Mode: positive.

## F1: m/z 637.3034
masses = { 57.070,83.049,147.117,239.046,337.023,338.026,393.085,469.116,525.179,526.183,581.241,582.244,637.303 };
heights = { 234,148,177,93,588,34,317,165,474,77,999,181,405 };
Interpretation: Ion formula probably C33H51O8P2+. Confidence 0.58. It comes off at 8.3 min.
Peak assignments: 57.070 C4H9+; 83.049 C5H7O+; 147.117 C11H15+; 239.046 C11H12O4P+; 337.023 C11H15O8P2+; 393.085 C15H23O8P2+; 469.116 C21H27O8P2+; 525.179 C25H35O8P2+; 581.241 C29H43O8P2+ loss of C4H8; 637.303 C33H51O8P2+ (precursor)
Structure candidates for C33H50O8P2 [M+H]+, most likely first: 0.47 CC(C)(C)c1ccc(OP2(=O)OCC3(CO2)COP(=O)(Oc2ccc(C(C)(C)C)cc2C(C)(C)C)OC3)c(C(C)(C)C)c1; 0.53 not listed

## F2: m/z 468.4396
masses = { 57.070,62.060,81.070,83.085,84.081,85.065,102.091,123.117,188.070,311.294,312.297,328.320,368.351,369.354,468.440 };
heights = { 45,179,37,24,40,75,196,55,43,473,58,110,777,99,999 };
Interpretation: Likely CCCCCCCCCCCCCCCCCC(=O)OCCN1C(C)(C)CC(O)CC1(C)C or a close isomer (C29H57NO3, [M+H]+). Confidence 0.71. It comes off at 8.2 min.
Peak assignments: 57.070 C4H9+; 62.060 C2H8NO+; 81.070 C6H9+; 84.081 C5H10N+; 85.065 C5H9O+; 102.091 C5H12NO+; 123.117 C9H15+; 311.294 C20H39O2+; 328.320 C20H42NO2+; 368.351 C23H46NO2+; 468.440 C29H58NO3+ (precursor)
Structure candidates for C29H57NO3 [M+H]+, most likely first: 0.71 CCCCCCCCCCCCCCCCCC(=O)OCCN1C(C)(C)CC(O)CC1(C)C; 0.29 not listed

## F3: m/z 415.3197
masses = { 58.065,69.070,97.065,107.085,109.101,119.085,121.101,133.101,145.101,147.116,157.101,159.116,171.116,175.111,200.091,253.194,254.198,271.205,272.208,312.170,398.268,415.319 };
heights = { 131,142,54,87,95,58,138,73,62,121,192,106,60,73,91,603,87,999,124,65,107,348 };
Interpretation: Likely diosgenin, CC1CCC2(OC1)OC1CC3C4CC=C5CC(O)CCC5(C)C4CCC3(C)C1C2C or a close isomer (C27H42O3, [M+H]+). Confidence 0.77. It comes off at 8.2 min.
Peak assignments: 69.070 C5H9+; 97.065 C6H9O+; 107.085 C8H11+; 109.101 C8H13+; 119.085 C9H11+; 133.101 C10H13+; 145.101 C11H13+; 147.116 C11H15+; 157.101 C12H13+; 159.116 C12H15+; 171.116 C13H15+; 175.111 C12H15O+; 253.194 C19H25+; 271.205 C19H27O+; 415.319 C27H43O3+ (precursor)
Structure candidates for C27H42O3 [M+H]+, most likely first: 0.22 diosgenin, CC1CCC2(OC1)OC1CC3C4CC=C5CC(O)CCC5(C)C4CCC3(C)C1C2C; 0.07 CC1CCC2(OC1)OC1CC3C4CC(O)C5CC=CCC5(C)C4CCC3(C)C1C2C; 0.04 Pseudodiosgenin, CC1=C(CCC(C)CO)OC2CC3C4CC=C5CC(O)CCC5(C)C4CCC3(C)C12; 0.67 not listed

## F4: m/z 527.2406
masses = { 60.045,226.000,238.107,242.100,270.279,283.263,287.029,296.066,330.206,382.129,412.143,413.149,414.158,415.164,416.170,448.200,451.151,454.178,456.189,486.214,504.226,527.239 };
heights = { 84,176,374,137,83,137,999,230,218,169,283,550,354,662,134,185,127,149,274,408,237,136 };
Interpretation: Fragments with one fitting formula: 60.045 C2H6NO+. No confident formula. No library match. It comes off at 8.3 min.

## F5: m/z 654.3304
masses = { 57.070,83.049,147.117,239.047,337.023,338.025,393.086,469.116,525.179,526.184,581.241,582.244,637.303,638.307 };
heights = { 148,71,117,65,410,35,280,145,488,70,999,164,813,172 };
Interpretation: Tentatively CC(C)(C)c1ccc(OP2(=O)OCC3(CO2)COP(=O)(Oc2ccc(C(C)(C)C)cc2C(C)(C)C)OC3)c(C(C)(C)C)c1 (C33H50O8P2, [M+NH4]+). Confidence 0.65. It comes off at 8.3 min.
Peak assignments: 57.070 C4H9+; 83.049 C5H7O+; 147.117 C11H15+; 239.047 C11H12O4P+; 337.023 C11H15O8P2+; 393.086 C15H23O8P2+; 469.116 C21H27O8P2+; 525.179 C25H35O8P2+; 581.241 C29H43O8P2+ loss of C4H11N; 637.303 C33H51O8P2+ loss of NH3
Structure candidates for C33H50O8P2 [M+NH4]+, most likely first: 0.65 CC(C)(C)c1ccc(OP2(=O)OCC3(CO2)COP(=O)(Oc2ccc(C(C)(C)C)cc2C(C)(C)C)OC3)c(C(C)(C)C)c1; 0.35 not listed

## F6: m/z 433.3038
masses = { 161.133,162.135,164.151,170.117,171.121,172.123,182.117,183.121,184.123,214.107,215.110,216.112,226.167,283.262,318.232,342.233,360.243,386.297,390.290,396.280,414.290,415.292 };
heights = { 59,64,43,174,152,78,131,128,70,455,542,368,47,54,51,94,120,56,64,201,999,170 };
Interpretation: Fragments with one fitting formula: 170.117 C9H16NO2+, 161.133 C12H17+. No confident formula. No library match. It comes off at 8.3 min.

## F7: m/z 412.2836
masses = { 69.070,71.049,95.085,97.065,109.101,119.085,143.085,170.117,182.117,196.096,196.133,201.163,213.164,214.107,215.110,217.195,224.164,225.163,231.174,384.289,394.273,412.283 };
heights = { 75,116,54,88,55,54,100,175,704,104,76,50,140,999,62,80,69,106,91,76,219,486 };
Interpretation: Ion formula C26H38NO3+; adduct and structure open. Likely class: Prenol lipids. Confidence 0.99. It comes off at 8.3 min.
Peak assignments: 69.070 C5H9+; 71.049 C4H7O+; 95.085 C7H11+; 97.065 C6H9O+; 109.101 C8H13+; 119.085 C9H11+; 143.085 C11H11+; 170.117 C9H16NO2+; 182.117 C10H16NO2+; 196.096 C10H14NO3+; 196.133 C11H18NO2+; 201.163 C15H21+; 213.164 C16H21+; 217.195 C16H25+; 224.164 C13H22NO2+; 225.163 C17H21+; 231.174 C16H23O+; 384.289 C25H38NO2+ loss of CO; 394.273 C26H36NO2+ loss of H2O; 412.283 C26H38NO3+ (precursor)

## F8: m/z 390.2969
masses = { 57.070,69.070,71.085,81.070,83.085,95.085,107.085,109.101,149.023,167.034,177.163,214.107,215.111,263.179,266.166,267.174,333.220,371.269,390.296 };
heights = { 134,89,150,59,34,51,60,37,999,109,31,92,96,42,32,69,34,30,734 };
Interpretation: Ion formula probably C22H41NNaO3+. This ion alone may not settle the call. It comes off at 8.3 min.

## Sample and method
Organism or sample type: Alternaria
Instrument: Q Exactive
Extract: ethyl acetate
Method: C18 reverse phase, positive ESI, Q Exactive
Time: 3 weeks
Material: fungal culture extract
Data set: Chemical and Genetic Fungal Diversity
Tags: LCMS, ALTERNARIA
Repository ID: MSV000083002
